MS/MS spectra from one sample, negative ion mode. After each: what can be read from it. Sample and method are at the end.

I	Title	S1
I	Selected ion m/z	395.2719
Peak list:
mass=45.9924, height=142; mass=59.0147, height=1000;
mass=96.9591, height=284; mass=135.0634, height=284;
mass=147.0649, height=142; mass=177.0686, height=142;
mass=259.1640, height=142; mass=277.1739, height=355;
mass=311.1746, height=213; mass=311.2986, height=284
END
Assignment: Fragments with one fitting formula: 59.0147 C2H3O2-. No formula scored well. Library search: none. Retention time: 0.5 min.

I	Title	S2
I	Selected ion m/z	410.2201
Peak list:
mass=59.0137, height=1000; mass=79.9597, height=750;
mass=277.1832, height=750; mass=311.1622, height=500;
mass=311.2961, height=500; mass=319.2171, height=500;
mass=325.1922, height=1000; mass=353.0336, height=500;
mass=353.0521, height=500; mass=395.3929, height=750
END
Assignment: Fragments with one fitting formula: 59.0137 C2H3O2-. No formula scored well. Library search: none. Retention time: 0.5 min.

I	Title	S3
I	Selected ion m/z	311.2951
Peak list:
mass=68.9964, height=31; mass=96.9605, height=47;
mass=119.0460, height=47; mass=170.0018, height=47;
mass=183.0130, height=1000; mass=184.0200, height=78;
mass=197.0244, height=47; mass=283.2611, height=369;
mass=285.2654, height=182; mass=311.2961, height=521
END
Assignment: Ion formula probably C20H39O2-. A better scan would help confirm this. The spectrum may be mixed. Retention time: 0.5 min.

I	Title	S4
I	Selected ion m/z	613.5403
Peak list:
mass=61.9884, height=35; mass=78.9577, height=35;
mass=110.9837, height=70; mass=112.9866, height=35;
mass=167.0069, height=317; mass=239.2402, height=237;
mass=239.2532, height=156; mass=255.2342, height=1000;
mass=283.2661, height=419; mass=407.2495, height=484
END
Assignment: Ion formula probably C37H73O6-. Retention time: 0.6 min.

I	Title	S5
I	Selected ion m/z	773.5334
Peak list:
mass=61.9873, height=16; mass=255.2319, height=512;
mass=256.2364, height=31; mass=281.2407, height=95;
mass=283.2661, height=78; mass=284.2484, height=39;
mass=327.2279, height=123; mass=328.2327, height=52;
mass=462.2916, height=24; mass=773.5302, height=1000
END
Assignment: Ion formula probably C42H78O10P-. Retention time: 0.6 min.
Peaks: 255.2319 C16H31O2-; 327.2279 C15H36O5P-; 773.5302 C42H78O10P- (precursor)

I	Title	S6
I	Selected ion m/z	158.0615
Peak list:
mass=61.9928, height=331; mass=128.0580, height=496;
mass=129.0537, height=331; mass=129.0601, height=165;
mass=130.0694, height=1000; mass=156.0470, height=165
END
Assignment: C10H8NO-; most likely C10H9NO as [M-H]-. No structure assigned. The spectrum may be mixed. Retention time: 0.6 min.

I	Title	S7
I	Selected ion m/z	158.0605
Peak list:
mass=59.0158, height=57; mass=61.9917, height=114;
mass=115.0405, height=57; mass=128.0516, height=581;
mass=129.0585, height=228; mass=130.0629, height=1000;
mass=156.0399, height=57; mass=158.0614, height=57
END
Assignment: The ion is C10H8NO-. A better scan would help confirm this. Retention time: 0.6 min.

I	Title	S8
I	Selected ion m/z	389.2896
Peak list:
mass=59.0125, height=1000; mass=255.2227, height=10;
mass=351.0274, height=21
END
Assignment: Ion formula probably C21H41O6-. Retention time: 0.6 min.

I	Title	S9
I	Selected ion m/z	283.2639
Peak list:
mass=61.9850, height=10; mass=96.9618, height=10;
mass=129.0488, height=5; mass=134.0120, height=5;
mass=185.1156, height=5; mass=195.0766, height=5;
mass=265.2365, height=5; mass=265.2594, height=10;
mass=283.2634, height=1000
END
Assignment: C18H35O2-; most likely C18H36O2 as [M-H]-. No structure assigned. Retention time: 0.6 min.

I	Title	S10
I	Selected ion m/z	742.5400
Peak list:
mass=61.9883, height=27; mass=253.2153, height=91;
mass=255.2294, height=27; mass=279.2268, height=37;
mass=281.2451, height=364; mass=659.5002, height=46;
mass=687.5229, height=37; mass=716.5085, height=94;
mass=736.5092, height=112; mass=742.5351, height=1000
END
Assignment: The ion is C41H77NO8P-. Retention time: 0.6 min.

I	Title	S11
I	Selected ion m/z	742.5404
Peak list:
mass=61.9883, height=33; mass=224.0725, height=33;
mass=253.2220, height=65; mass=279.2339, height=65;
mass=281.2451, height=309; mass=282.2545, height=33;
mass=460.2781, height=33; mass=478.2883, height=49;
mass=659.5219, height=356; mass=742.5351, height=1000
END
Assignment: The ion is C41H77NO8P-. Retention time: 0.7 min.

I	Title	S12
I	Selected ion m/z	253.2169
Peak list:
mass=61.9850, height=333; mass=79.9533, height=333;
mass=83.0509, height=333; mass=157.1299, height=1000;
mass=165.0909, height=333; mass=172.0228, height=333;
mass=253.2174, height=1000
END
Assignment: Ion formula probably C16H29O2-. Possibly formed in the source. Some main peaks are unassigned, so the spectrum may be mixed. Retention time: 0.7 min.

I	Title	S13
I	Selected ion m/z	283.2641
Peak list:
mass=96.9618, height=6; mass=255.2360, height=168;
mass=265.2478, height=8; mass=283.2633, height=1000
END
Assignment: The ion is C18H35O2-. A better scan would help confirm this. Retention time: 0.7 min.

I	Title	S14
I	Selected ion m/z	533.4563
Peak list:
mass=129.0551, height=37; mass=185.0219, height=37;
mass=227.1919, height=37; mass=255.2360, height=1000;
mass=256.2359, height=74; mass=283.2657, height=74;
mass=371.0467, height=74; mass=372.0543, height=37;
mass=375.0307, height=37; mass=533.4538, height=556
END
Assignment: Ion formula probably C34H61O4-. A better scan would help confirm this. Some main peaks are unassigned, so the spectrum may be mixed. Retention time: 0.7 min.

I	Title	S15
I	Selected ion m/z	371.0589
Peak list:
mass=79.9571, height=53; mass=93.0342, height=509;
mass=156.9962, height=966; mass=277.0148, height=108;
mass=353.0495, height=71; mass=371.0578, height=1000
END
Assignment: Tentatively 2-[hydroxy-bis(4-hydroxyphenyl)methyl]benzenesulfonic acid, O=S(=O)(O)c1ccccc1C(O)(c1ccc(O)cc1)c1ccc(O)cc1 (C19H16O6S, [M-H]-). Retention time: 0.7 min.
Peaks: 93.0342 C6H5O-; 156.9962 C6H5O3S-; 353.0495 C19H13O5S- (H2O lost); 371.0578 C19H15O6S- (precursor)
Structure candidates for C19H16O6S [M-H]-, most likely first: 2-[hydroxy-bis(4-hydroxyphenyl)methyl]benzenesulfonic acid, O=S(=O)(O)c1ccccc1C(O)(c1ccc(O)cc1)c1ccc(O)cc1, p=0.59; other, p=0.41

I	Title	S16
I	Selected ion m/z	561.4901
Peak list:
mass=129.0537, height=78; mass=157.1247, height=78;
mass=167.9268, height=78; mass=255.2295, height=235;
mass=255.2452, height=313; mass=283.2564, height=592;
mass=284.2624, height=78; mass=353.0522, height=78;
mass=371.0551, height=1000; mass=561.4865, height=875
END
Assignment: Ion formula probably C36H65O4-. A better scan would help confirm this. Some main peaks are unassigned, so the spectrum may be mixed. Retention time: 0.7 min.

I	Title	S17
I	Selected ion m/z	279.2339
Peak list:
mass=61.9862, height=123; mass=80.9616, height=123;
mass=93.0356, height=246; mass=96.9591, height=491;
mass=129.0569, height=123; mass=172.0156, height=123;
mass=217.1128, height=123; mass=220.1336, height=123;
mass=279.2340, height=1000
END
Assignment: Ion formula probably C18H31O2-. A better scan would help confirm this. Retention time: 0.7 min.

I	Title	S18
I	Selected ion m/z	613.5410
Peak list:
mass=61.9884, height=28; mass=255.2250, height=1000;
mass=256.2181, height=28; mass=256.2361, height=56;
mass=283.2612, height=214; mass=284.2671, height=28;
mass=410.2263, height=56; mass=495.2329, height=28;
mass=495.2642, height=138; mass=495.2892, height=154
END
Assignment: Ion formula probably C37H73O6-. Some main peaks are unassigned, so the spectrum may be mixed. Retention time: 0.7 min.

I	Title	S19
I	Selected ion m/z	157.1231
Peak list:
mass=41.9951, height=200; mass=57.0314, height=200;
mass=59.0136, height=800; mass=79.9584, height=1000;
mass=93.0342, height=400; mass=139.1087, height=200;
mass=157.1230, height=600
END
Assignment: C9H17O2-; most likely C9H18O2 as [M-H]-. No structure assigned. Retention time: 0.7 min.

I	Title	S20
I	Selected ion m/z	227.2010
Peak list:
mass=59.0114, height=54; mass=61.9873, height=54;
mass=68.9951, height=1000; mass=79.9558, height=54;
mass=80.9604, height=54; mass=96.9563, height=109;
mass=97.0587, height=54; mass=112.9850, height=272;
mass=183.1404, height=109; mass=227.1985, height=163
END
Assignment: Ion formula probably C14H27O2-. Some main peaks are unassigned, so the spectrum may be mixed. Retention time: 0.7 min.

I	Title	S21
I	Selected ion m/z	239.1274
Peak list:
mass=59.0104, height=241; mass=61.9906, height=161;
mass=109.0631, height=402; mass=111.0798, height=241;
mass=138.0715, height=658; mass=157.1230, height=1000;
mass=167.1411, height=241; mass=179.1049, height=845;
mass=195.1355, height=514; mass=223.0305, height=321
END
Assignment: Ion formula probably C11H20NaO4-. Another ion of the same compound would help confirm this. Retention time: 0.7 min.
Peaks: 109.0631 C5H10NaO- (C6H10O3 lost); 111.0798 C5H12NaO- (C6H8O3 lost); 157.1230 C9H17O2- (C2H3NaO2 lost); 167.1411 C9H20NaO- (C2O3 lost); 179.1049 C9H16NaO2- (C2H4O2 lost); 195.1355 C10H20NaO2- (CO2 lost)

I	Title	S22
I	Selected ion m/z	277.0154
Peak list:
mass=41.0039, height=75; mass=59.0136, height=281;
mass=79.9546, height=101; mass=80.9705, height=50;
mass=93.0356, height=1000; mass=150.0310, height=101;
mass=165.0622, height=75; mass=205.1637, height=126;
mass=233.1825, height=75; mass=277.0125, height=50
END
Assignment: Ion formula probably C13H9O5S-. A better scan would help confirm this. The spectrum may be mixed. Retention time: 0.7 min.

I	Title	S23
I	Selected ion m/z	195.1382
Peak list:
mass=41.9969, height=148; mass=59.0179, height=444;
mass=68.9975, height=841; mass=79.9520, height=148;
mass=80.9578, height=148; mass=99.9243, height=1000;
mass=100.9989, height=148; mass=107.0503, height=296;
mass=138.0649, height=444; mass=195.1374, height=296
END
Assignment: Ion formula probably C12H19O2-. Some main peaks are unassigned, so the spectrum may be mixed. Retention time: 0.7 min.

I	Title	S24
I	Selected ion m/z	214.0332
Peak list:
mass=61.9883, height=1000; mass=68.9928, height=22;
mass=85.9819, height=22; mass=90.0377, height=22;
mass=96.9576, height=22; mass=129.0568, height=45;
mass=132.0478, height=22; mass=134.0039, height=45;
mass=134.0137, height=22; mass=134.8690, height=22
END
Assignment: Tentative formulas, best first: C6H7F3NO4- 0.12. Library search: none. Retention time: 0.7 min.

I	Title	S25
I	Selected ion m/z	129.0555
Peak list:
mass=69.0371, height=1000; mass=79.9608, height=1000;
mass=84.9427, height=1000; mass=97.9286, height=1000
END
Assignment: The ion is C6H9O3-. Some main peaks are unassigned, so the spectrum may be mixed. Retention time: 0.7 min.

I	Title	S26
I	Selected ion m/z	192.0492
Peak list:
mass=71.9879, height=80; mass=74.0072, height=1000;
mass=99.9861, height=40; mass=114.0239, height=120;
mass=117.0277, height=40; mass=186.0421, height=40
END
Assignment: C10H10NOS-; most likely C10H11NOS as [M-H]-. No structure assigned. A better scan would help confirm this. Retention time: 0.7 min.
Peaks: 74.0072 C2H4NS- (C8H6O lost)
Structure candidates for C10H11NOS [M-H]-, most likely first: N-ethanethioyl-2-phenylacetamide, CC(=S)NC(=O)Cc1ccccc1, p=0.18; O=C(Cc1ccccc1)NC=CS (in silico), p=0.09; other, p=0.73

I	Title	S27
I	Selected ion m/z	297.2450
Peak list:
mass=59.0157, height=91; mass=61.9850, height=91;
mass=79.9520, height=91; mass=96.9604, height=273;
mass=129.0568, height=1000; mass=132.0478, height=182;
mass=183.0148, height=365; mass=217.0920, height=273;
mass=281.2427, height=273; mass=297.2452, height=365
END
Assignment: Ion formula probably C18H33O3-. A better scan would help confirm this. The spectrum may be mixed. Retention time: 0.7 min.

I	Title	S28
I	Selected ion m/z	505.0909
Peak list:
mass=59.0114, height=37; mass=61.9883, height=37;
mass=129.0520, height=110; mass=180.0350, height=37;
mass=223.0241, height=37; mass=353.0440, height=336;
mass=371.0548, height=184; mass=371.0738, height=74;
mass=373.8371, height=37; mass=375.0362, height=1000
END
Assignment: No formula scored well. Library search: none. Retention time: 0.8 min.

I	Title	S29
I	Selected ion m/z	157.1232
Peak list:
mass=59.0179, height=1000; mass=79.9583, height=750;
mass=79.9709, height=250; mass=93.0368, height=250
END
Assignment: The ion is C9H17O2-. A better scan would help confirm this. Some main peaks are unassigned, so the spectrum may be mixed. Retention time: 0.8 min.

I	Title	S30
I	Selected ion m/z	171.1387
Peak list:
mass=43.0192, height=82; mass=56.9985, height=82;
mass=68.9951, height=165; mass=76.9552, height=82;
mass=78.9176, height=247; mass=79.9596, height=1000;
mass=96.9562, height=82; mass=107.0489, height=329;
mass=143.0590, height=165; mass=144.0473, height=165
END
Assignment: Ion formula probably C10H19O2-. A better scan would help confirm this. Some main peaks are unassigned, so the spectrum may be mixed. Retention time: 0.8 min.

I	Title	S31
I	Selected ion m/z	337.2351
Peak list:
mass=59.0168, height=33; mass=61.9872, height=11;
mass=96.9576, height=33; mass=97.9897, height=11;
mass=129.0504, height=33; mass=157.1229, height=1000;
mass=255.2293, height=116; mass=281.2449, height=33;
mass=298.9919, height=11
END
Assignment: Ion formula probably C18H34NaO4-. Another ion of the same compound would help confirm this. Retention time: 0.8 min.
Peaks: 157.1229 C9H17O2- (C9H17NaO2 lost)

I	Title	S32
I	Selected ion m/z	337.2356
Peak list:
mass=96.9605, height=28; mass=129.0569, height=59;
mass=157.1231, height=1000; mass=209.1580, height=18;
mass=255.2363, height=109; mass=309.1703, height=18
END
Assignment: Ion formula probably C18H34NaO4-. Another ion of the same compound would help confirm this. Retention time: 0.8 min.
Peaks: 157.1231 C9H17O2- (C9H17NaO2 lost)

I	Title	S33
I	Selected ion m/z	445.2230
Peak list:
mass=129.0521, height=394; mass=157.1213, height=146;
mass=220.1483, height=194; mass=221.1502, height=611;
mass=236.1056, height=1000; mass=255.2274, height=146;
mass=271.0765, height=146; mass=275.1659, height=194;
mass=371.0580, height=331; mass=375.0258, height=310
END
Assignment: Ion formula probably C25H33O7-. Some main peaks are unassigned, so the spectrum may be mixed. Retention time: 0.8 min.

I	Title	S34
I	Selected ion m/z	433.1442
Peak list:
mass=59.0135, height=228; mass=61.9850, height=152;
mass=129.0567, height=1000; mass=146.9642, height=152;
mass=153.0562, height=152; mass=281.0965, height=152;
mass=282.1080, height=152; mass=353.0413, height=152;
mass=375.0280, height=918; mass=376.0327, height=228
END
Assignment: Fragments with one fitting formula: 153.0562 C8H9O3-, 59.0135 C2H3O2-. No formula scored well. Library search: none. Retention time: 0.8 min.

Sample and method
Source: Homo sapiens
MS platform: ABI Sciex 6600 TripleTOF
Run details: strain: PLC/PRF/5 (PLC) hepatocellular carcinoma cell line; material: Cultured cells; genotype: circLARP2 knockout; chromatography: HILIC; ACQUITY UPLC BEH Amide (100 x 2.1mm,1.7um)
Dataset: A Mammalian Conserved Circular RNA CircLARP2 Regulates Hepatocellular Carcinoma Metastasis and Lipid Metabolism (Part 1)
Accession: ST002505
